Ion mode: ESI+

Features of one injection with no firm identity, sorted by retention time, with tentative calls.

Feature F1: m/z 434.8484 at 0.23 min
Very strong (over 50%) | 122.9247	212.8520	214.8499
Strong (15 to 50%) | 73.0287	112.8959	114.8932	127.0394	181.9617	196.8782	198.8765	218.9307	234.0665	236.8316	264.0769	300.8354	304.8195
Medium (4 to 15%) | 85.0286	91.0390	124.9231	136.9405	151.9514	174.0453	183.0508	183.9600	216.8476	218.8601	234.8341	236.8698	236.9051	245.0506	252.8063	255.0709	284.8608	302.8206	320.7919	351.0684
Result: Reads as inorganic or metal-containing ion. Estimated probability 0.65.

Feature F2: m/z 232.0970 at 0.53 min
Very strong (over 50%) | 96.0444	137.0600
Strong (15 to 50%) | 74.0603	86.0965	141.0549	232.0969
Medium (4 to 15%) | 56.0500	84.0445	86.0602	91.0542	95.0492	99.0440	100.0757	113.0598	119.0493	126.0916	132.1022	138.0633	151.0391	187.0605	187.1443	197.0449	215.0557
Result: Ion C13H14NO3+, likely [M]+ of C13H14NO3; structure open. Estimated probability 0.75.
Chance of each structure for C13H14NO3 [M]+: Oc1ccc[n+](CCc2ccc(O)c(O)c2)c1 (in silico), p=15% | something else, p=85%
Assigned peaks: 56.0500 C3H6N+ | 74.0603 C3H8NO+ | 84.0445 C4H6NO+ | 86.0602 C4H8NO+ | 91.0542 C7H7+ | 95.0492 C6H7O+ | 96.0444 C5H6NO+ | 99.0440 C5H7O2+ | 100.0757 C5H10NO+ | 113.0598 C6H9O2+ | 119.0493 C8H7O+ | 137.0600 C8H9O2+ | 141.0549 C7H9O3+ | 151.0391 C8H7O3+ | 232.0969 C13H14NO3+ (precursor)

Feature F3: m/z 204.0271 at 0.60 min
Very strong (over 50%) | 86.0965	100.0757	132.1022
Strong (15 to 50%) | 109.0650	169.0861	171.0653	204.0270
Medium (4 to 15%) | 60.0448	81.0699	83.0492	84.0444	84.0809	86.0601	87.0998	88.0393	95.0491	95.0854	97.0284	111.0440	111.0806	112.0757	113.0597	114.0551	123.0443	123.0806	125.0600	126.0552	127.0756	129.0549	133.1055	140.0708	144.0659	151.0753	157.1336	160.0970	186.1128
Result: By mass alone: 123.0443 C7H7O2+, 111.0440 C6H7O2+, 97.0284 C5H5O2+, 95.0491 C6H7O+, 84.0444 C4H6NO+, 60.0448 C2H6NO+.

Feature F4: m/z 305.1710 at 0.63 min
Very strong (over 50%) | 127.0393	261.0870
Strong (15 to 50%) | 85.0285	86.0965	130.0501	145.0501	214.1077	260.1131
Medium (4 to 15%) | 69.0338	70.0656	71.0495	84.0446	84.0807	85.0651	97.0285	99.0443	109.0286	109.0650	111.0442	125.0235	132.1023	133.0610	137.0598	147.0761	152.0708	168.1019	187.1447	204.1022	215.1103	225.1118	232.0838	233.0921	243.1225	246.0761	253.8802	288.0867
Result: Losses from the precursor: C2H7N to 260.1131, C3H9NO2 to 214.1077. By mass alone: 147.0761 C5H11N2O3+, 145.0501 C6H9O4+, 132.1023 C6H14NO2+, 130.0501 C5H8NO3+, 127.0393 C6H7O3+, 125.0235 C6H5O3+, 111.0442 C6H7O2+, 109.0650 C7H9O+, 109.0286 C6H5O2+, 97.0285 C5H5O2+, 86.0965 C5H12N+, 85.0285 C4H5O2+, 69.0338 C4H5O+.

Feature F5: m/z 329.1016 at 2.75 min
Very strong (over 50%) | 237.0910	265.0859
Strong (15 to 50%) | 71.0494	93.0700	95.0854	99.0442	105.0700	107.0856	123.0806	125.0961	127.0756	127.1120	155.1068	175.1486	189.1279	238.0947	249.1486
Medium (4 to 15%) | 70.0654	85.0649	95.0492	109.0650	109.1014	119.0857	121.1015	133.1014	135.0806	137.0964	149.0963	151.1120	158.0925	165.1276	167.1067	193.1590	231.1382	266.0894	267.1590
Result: Losses from the precursor: CH2O2 + H2O to 265.0859. By mass alone: 158.0925 C6H12N3O2+, 155.1068 C9H15O2+, 151.1120 C10H15O+, 149.0963 C10H13O+, 137.0964 C9H13O+, 135.0806 C9H11O+, 133.1014 C10H13+, 127.1120 C8H15O+, 127.0756 C7H11O2+, 125.0961 C8H13O+, 123.0806 C8H11O+, 121.1015 C9H13+, 119.0857 C9H11+, 109.1014 C8H13+, 109.0650 C7H9O+, 107.0856 C8H11+, 105.0700 C8H9+, 99.0442 C5H7O2+, 95.0854 C7H11+, 95.0492 C6H7O+, 93.0700 C7H9+, 85.0649 C5H9O+, 71.0494 C4H7O+, 70.0654 C4H8N+.

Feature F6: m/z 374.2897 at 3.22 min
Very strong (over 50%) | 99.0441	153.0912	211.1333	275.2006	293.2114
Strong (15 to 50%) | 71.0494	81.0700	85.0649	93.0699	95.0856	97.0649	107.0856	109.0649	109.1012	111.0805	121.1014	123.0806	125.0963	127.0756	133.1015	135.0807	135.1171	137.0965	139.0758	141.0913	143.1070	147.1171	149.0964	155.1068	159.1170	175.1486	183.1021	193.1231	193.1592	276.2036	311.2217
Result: Ion C20H40NO5+, likely [M+NH4]+ of C20H36O5; structure open. A better scan would help confirm this. Estimated probability 0.75.
Assigned peaks: 71.0494 C4H7O+ | 81.0700 C6H9+ | 85.0649 C5H9O+ | 93.0699 C7H9+ | 95.0856 C7H11+ | 97.0649 C6H9O+ | 99.0441 C5H7O2+ | 107.0856 C8H11+ | 109.0649 C7H9O+ | 109.1012 C8H13+ | 111.0805 C7H11O+ | 121.1014 C9H13+ | 123.0806 C8H11O+ | 125.0963 C8H13O+ | 127.0756 C7H11O2+ | 133.1015 C10H13+ | 135.0807 C9H11O+ | 135.1171 C10H15+ | 137.0965 C9H13O+ | 139.0758 C8H11O2+ | 141.0913 C8H13O2+ | 143.1070 C8H15O2+ | 147.1171 C11H15+ | 149.0964 C10H13O+ | 153.0912 C9H13O2+ | 155.1068 C9H15O2+ | 159.1170 C12H15+ | 175.1486 C13H19+ | 183.1021 C10H15O3+ | 193.1231 C12H17O2+ | 193.1592 C13H21O+ | 275.2006 C18H27O2+ | 293.2114 C18H29O3+ | 311.2217 C18H31O4+

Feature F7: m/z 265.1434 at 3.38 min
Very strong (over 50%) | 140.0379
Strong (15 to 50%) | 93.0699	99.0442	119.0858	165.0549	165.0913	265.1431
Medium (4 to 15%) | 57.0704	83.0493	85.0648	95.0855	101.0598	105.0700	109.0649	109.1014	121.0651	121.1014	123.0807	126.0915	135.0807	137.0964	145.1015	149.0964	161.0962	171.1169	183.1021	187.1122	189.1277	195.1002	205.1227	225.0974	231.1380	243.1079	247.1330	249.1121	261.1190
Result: Ion C15H21O4+, likely [M+H]+ of C15H20O4; structure open. Estimated probability 0.72.
Assigned peaks: 57.0704 C4H9+ | 83.0493 C5H7O+ | 85.0648 C5H9O+ | 93.0699 C7H9+ | 95.0855 C7H11+ | 99.0442 C5H7O2+ | 101.0598 C5H9O2+ | 105.0700 C8H9+ | 109.0649 C7H9O+ | 109.1014 C8H13+ | 119.0858 C9H11+ | 121.0651 C8H9O+ | 121.1014 C9H13+ | 123.0807 C8H11O+ | 135.0807 C9H11O+ | 137.0964 C9H13O+ | 145.1015 C11H13+ | 149.0964 C10H13O+ | 161.0962 C11H13O+ | 165.0549 C9H9O3+ | 165.0913 C10H13O2+ | 171.1169 C13H15+ | 183.1021 C10H15O3+ | 187.1122 C13H15O+ | 189.1277 C13H17O+ | 205.1227 C13H17O2+ | 247.1330 C15H19O3+ | 249.1121 C14H17O4+ | 265.1431 C15H21O4+ (precursor)

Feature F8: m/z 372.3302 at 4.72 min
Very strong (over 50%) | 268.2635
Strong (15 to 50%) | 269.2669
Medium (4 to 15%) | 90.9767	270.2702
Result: Ion formula probably C21H43N2O3+. What was isolated is the M+1 isotope of that ion. Estimated probability 0.81.

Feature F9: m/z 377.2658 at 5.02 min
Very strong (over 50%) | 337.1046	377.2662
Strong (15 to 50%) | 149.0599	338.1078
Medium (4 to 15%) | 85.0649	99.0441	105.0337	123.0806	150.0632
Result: By mass alone: 99.0441 C5H7O2+, 85.0649 C5H9O+.

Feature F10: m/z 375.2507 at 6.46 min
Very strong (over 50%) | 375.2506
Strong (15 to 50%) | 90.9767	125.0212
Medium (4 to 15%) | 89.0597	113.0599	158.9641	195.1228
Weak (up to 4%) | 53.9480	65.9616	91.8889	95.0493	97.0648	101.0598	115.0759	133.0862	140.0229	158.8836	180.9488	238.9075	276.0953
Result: Ion formula probably C21H36NaO4+.

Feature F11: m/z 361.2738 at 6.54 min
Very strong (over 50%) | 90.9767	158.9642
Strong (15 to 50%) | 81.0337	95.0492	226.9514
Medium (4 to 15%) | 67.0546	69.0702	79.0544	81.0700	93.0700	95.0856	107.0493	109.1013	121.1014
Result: Ion formula C23H37O3+; adduct and structure open. Some main peaks are unassigned, so the spectrum may be mixed.

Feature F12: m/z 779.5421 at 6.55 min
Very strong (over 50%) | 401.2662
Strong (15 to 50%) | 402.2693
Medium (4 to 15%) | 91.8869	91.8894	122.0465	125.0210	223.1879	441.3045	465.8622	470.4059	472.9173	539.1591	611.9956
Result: Ion formula probably C46H76NaO8+. Another ion of the same compound would help confirm this. Estimated probability 0.64.
Assigned peaks: 125.0210 C4H6NaO3+ | 401.2662 C23H38NaO4+

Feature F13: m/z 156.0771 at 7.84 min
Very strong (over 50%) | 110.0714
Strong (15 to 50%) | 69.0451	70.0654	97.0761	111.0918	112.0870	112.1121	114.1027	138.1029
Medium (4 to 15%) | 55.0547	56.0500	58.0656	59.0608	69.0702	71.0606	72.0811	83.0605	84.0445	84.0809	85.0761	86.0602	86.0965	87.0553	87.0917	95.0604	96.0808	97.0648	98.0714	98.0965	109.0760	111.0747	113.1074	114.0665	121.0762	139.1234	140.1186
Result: Tentatively histidine, NC(Cc1c[nH]cn1)C(=O)O (C6H9N3O2, [M+H]+). Estimated probability 0.62.
Chance of each structure for C6H9N3O2 [M+H]+: histidine, NC(Cc1c[nH]cn1)C(=O)O, p=62% | something else, p=38%
Assigned peaks: 55.0547 C4H7+ | 56.0500 C3H6N+ | 58.0656 C3H8N+ | 59.0608 C2H7N2+ | 69.0451 C3H5N2+ | 69.0702 C5H9+ | 70.0654 C4H8N+ | 71.0606 C3H7N2+ | 72.0811 C4H10N+ | 83.0605 C4H7N2+ | 84.0445 C4H6NO+ | 84.0809 C5H10N+ | 85.0761 C4H9N2+ | 86.0602 C4H8NO+ | 87.0553 C3H7N2O+ | 95.0604 C5H7N2+ | 97.0761 C5H9N2+ | 98.0714 C4H8N3+ | 110.0714 C5H8N3+ | 112.0870 C5H10N3+ | 114.0665 C4H8N3O+
